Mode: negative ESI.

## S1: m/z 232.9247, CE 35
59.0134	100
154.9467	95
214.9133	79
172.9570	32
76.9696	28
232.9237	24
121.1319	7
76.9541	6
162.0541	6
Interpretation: Reads as inorganic or metal-containing ion. (p = 0.80). RT 508 s.

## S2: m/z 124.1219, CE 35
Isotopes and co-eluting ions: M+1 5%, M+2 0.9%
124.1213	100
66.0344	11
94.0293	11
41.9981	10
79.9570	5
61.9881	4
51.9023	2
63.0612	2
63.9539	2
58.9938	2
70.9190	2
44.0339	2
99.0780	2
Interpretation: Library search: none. No formula scored well. RT 507 s.

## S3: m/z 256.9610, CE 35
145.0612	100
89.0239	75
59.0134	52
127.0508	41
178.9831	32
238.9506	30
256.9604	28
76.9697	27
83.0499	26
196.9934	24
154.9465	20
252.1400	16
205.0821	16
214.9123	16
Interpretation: Reads as inorganic or metal-containing ion. This scan alone may not settle the call. (p = 0.78) The spectrum may be mixed. RT 507 s.

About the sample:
Sample origin: Homo sapiens
MS platform: Thermo Orbitrap Fusion Lumos Tribrid
Preparation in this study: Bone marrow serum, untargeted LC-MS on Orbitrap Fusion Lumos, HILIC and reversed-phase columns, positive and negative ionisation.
Time: day 28 after CAR T infusion
Treatment: CD19 CAR T cell therapy
Method: HILIC negative
Clinical group: leukemia, short-term responder to CD19 CAR T therapy
Material: bone marrow serum
Data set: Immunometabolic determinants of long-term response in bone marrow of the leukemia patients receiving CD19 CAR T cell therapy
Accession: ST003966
